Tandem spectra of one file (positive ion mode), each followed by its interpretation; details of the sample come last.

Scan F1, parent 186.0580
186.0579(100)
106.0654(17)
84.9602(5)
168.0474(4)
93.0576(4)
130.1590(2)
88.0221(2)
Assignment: Tentative composition C8H12NO2S+. Eluted at 335 s.
Fragment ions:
  186.0579: C8H12NO2S+ (precursor)
  168.0474: C8H10NOS+ (loss of H2O)
  106.0654: C7H8N+ (loss of CH4O2S)
  93.0576: C6H7N+•
  88.0221: C3H6NS+ (loss of C5H6O2)

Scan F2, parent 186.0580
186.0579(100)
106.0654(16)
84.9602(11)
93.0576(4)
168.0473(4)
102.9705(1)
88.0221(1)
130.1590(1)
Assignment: Tentative composition C8H12NO2S+. Eluted at 343 s.
Fragment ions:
  186.0579: C8H12NO2S+ (precursor)
  168.0473: C8H10NOS+ (loss of H2O)
  106.0654: C7H8N+ (loss of CH4O2S)
  93.0576: C6H7N+•
  88.0221: C3H6NS+ (loss of C5H6O2)

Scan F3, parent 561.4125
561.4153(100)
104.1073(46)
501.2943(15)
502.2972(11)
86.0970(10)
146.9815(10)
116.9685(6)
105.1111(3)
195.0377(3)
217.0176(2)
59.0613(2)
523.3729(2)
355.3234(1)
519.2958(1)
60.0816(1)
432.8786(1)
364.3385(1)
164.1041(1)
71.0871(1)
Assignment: Low-mass fragments fit 104.1073 C5H14NO+, 86.0970 C5H12N+. Commonly read as 104.1073 (choline), 86.0970 (leucine or isoleucine immonium), though other structures fit. Eluted at 336 s.

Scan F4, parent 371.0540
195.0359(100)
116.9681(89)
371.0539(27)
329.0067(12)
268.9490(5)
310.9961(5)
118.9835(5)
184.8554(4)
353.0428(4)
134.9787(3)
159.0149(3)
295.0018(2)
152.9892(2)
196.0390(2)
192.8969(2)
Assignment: Likely metal adduct ion. Eluted at 338 s.

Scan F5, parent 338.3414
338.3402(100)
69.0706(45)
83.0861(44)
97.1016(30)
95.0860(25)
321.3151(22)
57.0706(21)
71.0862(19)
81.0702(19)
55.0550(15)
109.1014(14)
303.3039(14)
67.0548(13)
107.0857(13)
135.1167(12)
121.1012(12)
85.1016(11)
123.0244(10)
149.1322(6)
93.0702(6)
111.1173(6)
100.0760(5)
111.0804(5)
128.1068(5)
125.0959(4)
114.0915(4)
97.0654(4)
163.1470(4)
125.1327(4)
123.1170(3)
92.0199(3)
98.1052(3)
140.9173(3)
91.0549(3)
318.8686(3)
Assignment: A weak lead: FA 22:1 amide, C22H43NO, [M+H]+. Eluted at 337 s.
Fragment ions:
  338.3402: C22H44NO+ (precursor)
  321.3151: C22H41O+ (loss of NH3)
  149.1322: C11H17+
  135.1167: C10H15+
  128.1068: C7H14NO+
  125.1327: C9H17+
  125.0959: C8H13O+
  123.1170: C9H15+
  121.1012: C9H13+
  114.0915: C6H12NO+
  111.1173: C8H15+
  111.0804: C7H11O+
  109.1014: C8H13+
  107.0857: C8H11+
  100.0760: C5H10NO+
  97.1016: C7H13+
  97.0654: C6H9O+
  95.0860: C7H11+
  93.0702: C7H9+
  91.0549: C7H7+
  85.1016: C6H13+
  83.0861: C6H11+
  81.0702: C6H9+
  71.0862: C5H11+
  69.0706: C5H9+
  67.0548: C5H7+
  57.0706: C4H9+
  55.0550: C4H7+

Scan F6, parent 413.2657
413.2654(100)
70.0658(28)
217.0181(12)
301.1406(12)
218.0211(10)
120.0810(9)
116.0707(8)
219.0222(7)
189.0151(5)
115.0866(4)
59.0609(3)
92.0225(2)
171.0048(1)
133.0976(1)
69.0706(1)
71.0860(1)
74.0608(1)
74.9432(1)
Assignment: Low-mass fragments fit 120.0810 C8H10N+, 116.0707 C5H10NO2+, 115.0866 C5H11N2O+, 70.0658 C4H8N+, 59.0609 C2H7N2+. Commonly read as 120.0810 (phenylalanine immonium), 70.0658 (proline immonium), though other structures fit. Eluted at 344 s.

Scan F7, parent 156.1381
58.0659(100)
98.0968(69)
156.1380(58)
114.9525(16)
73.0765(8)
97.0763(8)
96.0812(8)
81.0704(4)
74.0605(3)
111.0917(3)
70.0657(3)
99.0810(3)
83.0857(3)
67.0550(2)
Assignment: [M+H]+ of C9H17NO; best candidate, uncertain: Triacetonamine, CC1(C)CC(=O)CC(C)(C)N1. Eluted at 335 s.
Structure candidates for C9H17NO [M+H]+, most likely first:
  Triacetonamine, CC1(C)CC(=O)CC(C)(C)N1 66%
  not listed 34%
Fragment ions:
  156.1380: C9H18NO+ (precursor)
  98.0968: C6H12N+ (loss of C3H6O)
  96.0812: C6H10N+ (loss of C3H8O)
  58.0659: C3H8N+ (loss of C6H10O)

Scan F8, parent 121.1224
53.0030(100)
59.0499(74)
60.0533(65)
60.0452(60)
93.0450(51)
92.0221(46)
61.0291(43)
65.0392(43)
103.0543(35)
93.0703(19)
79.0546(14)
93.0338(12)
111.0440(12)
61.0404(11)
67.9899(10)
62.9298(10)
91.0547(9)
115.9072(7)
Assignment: No confident match or formula. Eluted at 336 s.

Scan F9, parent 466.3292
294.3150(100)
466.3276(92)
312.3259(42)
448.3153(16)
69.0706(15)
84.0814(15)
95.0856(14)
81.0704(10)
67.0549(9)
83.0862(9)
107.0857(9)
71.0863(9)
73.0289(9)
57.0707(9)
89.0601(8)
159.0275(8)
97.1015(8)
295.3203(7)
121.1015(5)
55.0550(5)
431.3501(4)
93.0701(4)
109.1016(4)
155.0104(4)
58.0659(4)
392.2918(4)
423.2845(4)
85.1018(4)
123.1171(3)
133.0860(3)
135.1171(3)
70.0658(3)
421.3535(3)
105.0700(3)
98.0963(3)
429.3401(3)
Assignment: Low-mass fragments fit 107.0857 C8H11+, 97.1015 C7H13+, 95.0856 C7H11+, 89.0601 C4H9O2+, 84.0814 C5H10N+, 83.0862 C6H11+, 81.0704 C6H9+, 73.0289 C3H5O2+, 69.0706 C5H9+, 67.0549 C5H7+. Eluted at 339 s.

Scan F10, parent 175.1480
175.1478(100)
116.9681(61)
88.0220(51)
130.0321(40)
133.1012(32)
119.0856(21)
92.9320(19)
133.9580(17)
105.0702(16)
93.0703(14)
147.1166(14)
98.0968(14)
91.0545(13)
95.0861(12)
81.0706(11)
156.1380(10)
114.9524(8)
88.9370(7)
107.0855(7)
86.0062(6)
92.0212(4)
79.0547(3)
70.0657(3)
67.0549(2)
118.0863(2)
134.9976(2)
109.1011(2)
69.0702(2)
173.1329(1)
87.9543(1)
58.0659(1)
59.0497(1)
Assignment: Tentative composition C13H19+. May be an in-source fragment. Eluted at 342 s.

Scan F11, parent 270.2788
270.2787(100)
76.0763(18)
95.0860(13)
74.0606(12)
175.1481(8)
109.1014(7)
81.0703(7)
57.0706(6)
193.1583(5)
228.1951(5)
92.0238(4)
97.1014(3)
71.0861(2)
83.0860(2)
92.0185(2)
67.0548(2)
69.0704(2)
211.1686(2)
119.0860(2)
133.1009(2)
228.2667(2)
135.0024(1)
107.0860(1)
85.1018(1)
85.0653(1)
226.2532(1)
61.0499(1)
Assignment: Ion formula C17H36NO+; adduct and structure open. A better scan would help confirm this. Eluted at 338 s.
Fragment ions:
  270.2787: C17H36NO+ (precursor)
  226.2532: C15H32N+ (loss of C2H4O)
  109.1014: C8H13+
  107.0860: C8H11+
  97.1014: C7H13+
  95.0860: C7H11+
  85.1018: C6H13+
  85.0653: C5H9O+
  83.0860: C6H11+
  81.0703: C6H9+
  76.0763: C3H10NO+
  74.0606: C3H8NO+
  71.0861: C5H11+
  69.0704: C5H9+
  67.0548: C5H7+
  57.0706: C4H9+

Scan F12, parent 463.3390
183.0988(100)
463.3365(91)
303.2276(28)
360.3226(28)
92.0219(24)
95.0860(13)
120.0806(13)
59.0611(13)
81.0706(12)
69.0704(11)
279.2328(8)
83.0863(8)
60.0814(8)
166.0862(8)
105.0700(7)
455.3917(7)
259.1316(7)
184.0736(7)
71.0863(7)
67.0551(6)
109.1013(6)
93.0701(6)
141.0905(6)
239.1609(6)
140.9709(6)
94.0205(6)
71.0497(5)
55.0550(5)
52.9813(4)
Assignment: Low-mass fragments fit 120.0806 C8H10N+, 109.1013 C8H13+, 105.0700 C8H9+, 95.0860 C7H11+, 93.0701 C7H9+, 81.0706 C6H9+, 71.0497 C4H7O+, 69.0704 C5H9+, 60.0814 C3H10N+. Eluted at 334 s.

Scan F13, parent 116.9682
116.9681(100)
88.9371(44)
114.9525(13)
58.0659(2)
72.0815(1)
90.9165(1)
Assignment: Likely inorganic or metal-containing ion. Eluted at 340 s.

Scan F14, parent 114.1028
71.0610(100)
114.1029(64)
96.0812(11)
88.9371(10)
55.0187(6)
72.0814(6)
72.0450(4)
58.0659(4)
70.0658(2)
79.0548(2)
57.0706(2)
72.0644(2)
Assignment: Likely formula C5H11N3 ([M+H]+, ion C5H12N3+). Eluted at 339 s.
Fragment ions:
  114.1029: C5H12N3+ (precursor)
  72.0814: C4H10N+ (loss of CH2N2)
  71.0610: C3H7N2+ (loss of C2H5N)

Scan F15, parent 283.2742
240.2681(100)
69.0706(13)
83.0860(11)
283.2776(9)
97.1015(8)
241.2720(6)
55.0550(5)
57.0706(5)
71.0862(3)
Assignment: Likely formula C17H34N2O ([M+H]+, ion C17H35N2O+). Eluted at 341 s.

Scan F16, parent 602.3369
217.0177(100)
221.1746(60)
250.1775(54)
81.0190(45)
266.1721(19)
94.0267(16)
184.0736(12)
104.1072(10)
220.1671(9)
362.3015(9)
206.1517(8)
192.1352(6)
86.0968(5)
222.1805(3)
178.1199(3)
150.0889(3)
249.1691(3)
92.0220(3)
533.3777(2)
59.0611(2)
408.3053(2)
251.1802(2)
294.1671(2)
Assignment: Low-mass fragments fit 104.1072 C5H14NO+, 86.0968 C5H12N+. Eluted at 343 s.

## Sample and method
Organism: Homo sapiens
Mass spectrometer: Q-Exactive MS
Study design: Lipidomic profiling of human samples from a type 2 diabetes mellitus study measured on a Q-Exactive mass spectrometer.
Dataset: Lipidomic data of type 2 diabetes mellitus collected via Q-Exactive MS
Keywords: metabolomics
